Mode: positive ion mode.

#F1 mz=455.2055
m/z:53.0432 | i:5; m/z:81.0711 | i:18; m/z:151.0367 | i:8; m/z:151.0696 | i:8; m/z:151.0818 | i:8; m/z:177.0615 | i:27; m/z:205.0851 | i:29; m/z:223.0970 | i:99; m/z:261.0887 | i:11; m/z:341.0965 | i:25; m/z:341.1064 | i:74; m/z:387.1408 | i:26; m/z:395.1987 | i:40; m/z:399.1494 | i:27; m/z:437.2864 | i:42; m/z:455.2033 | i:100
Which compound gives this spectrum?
The ion is C26H31O7+. A better scan would help confirm this. Elutes at 6.3 min.

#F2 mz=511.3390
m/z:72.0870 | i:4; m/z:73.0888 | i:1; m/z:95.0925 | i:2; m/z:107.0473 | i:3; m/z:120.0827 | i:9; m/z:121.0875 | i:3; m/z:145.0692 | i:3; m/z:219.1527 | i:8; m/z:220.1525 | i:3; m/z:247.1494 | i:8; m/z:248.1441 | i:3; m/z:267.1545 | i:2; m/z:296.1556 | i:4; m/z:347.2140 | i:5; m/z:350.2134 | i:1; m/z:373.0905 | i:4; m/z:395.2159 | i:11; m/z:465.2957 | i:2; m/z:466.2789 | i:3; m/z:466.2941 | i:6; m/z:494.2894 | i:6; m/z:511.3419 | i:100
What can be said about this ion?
Precursor loses C2H7N to 466.2789, C2H6O to 465.2957. Formula: undetermined. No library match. Elutes at 6.3 min.

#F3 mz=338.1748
m/z:77.0404 | i:3; m/z:80.0495 | i:100 | annotation:C5H6N+; m/z:81.0676 | i:3; m/z:95.0849 | i:2; m/z:151.1126 | i:11 | annotation:C10H15O+ (C11H9NO2 lost); m/z:303.2253 | i:22; m/z:321.2474 | i:1
What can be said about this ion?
Ion formula probably C21H24NO3+. Estimated probability 0.56. Elutes at 6.3 min.
Candidates for C21H23NO3 [M+H]+, with the chance of each: 3-Quinuclidinyl benzilate, O=C(OC1CN2CCC1CC2)C(O)(c1ccccc1)c1ccccc1, p=0.49; something else, p=0.51

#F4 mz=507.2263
m/z:105.0334 | i:24 | annotation:C7H5O+ benzoyl; m/z:105.0710 | i:5 | annotation:C8H9+; m/z:107.0843 | i:5 | annotation:C8H11+; m/z:109.0994 | i:5; m/z:117.0689 | i:24 | annotation:C9H9+; m/z:122.0634 | i:2; m/z:134.0992 | i:9; m/z:163.1063 | i:4; m/z:175.1497 | i:2; m/z:201.1678 | i:2; m/z:202.1672 | i:11; m/z:205.1584 | i:3; m/z:206.1688 | i:6; m/z:224.1059 | i:2; m/z:238.1235 | i:100 | annotation:C16H16NO+ (piece *CC(Cc1ccccc1)NC(=O)c1ccccc1); m/z:256.1328 | i:20 | annotation:C16H18NO2+; m/z:290.2653 | i:13; m/z:408.3121 | i:9; m/z:408.3378 | i:19; m/z:426.3363 | i:3; m/z:436.3243 | i:9; m/z:436.3451 | i:9; m/z:454.3387 | i:28; m/z:454.3589 | i:21; m/z:472.3418 | i:13
Best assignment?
Likely Asperphenamate, O=C(NC(COC(=O)C(Cc1ccccc1)NC(=O)c1ccccc1)Cc1ccccc1)c1ccccc1 (C32H30N2O4, [M+H]+). Estimated probability 0.83. Elutes at 6.3 min.
Candidates for C32H30N2O4 [M+H]+, with the chance of each: Asperphenamate, O=C(NC(COC(=O)C(Cc1ccccc1)NC(=O)c1ccccc1)Cc1ccccc1)c1ccccc1, p=0.83; something else, p=0.17

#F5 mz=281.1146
m/z:53.0408 | i:6; m/z:67.0544 | i:3 | annotation:C5H7+; m/z:69.0680 | i:21; m/z:73.0303 | i:7; m/z:77.0387 | i:11 | annotation:C6H5+; m/z:91.0526 | i:24; m/z:93.0324 | i:4; m/z:95.0870 | i:24 | annotation:C7H11+ (C9H7NaO3 lost); m/z:103.0575 | i:8; m/z:105.0660 | i:8; m/z:115.0504 | i:42; m/z:121.0299 | i:7 | annotation:C7H5O2+ (C9H13NaO lost); m/z:127.0501 | i:19; m/z:128.0612 | i:60; m/z:129.0744 | i:5; m/z:133.1027 | i:38 | annotation:C10H13+ (C6H5NaO3 lost); m/z:145.0667 | i:5; m/z:149.0218 | i:15 | annotation:C6H6NaO3+ (C10H12 lost); m/z:151.0265 | i:53; m/z:194.1908 | i:11; m/z:264.2364 | i:20; m/z:281.1141 | i:100 | annotation:precursor
What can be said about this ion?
Likely formula C16H18O3 ([M+Na]+, ion C16H18NaO3+). Another ion of the same compound would help confirm this. Estimated probability 0.87. Elutes at 6.4 min.

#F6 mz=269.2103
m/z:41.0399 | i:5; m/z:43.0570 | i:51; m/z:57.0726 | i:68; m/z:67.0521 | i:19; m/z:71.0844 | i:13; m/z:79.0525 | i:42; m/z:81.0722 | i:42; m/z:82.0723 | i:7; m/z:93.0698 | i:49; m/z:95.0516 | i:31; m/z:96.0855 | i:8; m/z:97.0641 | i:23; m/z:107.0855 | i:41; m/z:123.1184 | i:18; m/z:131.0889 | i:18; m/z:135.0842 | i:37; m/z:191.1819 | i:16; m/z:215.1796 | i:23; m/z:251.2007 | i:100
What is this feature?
Ion formula probably C16H29O3+. Much of the strong signal is not assigned to this ion. Elutes at 6.4 min.

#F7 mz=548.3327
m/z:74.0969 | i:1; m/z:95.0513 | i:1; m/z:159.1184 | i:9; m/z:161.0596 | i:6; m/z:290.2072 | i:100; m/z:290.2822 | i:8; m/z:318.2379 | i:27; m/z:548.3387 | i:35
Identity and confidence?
Tentative formulas, best first: C29H46N3O7+ 0.09. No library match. Elutes at 6.4 min.

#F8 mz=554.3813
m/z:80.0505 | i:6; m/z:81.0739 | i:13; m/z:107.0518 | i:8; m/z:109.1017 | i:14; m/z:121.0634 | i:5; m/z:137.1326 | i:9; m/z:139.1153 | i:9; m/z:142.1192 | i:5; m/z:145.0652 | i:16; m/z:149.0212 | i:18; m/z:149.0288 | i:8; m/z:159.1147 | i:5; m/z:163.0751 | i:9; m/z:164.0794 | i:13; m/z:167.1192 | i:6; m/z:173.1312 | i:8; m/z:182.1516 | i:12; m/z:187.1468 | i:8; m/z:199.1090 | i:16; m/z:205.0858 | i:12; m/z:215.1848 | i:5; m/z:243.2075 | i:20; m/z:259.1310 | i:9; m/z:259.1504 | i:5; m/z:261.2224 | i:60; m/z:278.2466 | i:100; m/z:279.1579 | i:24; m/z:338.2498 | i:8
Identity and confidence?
Low-mass fragments fit 167.1192 C9H15N2O+, 137.1326 C10H17+, 109.1017 C8H13+, 80.0505 C5H6N+. Formula: undetermined. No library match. Elutes at 6.4 min.

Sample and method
Source given for the study: unidentified soil organisms
MS platform: TripleTOF 5600
Run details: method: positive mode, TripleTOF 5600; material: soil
Title: Nitrogen deposition soil samples
Repository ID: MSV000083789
